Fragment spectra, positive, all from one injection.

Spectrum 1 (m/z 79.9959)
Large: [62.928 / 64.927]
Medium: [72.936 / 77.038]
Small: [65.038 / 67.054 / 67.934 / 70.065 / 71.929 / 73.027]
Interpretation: Reads as inorganic or metal-containing ion. RT = 541 s

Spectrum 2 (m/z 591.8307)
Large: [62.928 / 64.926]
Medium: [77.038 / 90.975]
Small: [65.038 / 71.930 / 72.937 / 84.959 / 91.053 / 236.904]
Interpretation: Reads as inorganic or metal-containing ion. RT = 565 s

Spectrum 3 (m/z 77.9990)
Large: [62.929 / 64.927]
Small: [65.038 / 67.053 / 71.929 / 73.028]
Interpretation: Reads as inorganic or metal-containing ion. RT = 56 s

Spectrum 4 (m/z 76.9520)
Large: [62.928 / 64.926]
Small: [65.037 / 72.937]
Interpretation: Reads as inorganic or metal-containing ion. RT = 589 s

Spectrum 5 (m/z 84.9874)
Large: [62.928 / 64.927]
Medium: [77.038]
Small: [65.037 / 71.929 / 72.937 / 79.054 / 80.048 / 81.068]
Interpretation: Reads as inorganic or metal-containing ion. RT = 578 s

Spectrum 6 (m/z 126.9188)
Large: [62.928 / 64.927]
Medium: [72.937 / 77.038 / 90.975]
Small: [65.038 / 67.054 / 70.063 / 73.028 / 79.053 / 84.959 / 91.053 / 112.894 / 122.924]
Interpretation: Reads as inorganic or metal-containing ion. RT = 573 s

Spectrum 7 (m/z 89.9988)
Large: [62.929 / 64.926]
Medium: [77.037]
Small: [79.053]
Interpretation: Reads as inorganic or metal-containing ion. RT = 588 s

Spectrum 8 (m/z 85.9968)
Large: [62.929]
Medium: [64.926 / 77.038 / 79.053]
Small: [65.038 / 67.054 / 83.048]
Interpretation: Reads as inorganic or metal-containing ion. RT = 92 s

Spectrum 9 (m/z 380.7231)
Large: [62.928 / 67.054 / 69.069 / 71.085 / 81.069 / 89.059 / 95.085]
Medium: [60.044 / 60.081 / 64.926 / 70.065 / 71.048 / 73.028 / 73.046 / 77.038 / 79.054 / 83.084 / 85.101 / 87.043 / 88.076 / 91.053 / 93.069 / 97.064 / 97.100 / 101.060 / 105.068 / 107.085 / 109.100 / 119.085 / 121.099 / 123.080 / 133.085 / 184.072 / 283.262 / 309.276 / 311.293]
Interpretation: Reads as siloxane background ion. A better scan would help confirm this. RT = 482 s

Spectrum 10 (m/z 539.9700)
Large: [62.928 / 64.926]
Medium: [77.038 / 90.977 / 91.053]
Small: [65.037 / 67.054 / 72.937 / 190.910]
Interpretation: Reads as inorganic or metal-containing ion. RT = 584 s

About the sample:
MS platform: 6540 Q-TOF LC/MS
Preparation in this study: Purified toxin standards analysed by reverse-phase LC-MS/MS on an Agilent 6540 Q-TOF.
Sample metadata: material: azaspiracid AZA-26; run type: standard
Dataset: MetaboLights MTBLS599 - GNPS Marine toxins spectral database for dereplication purpose
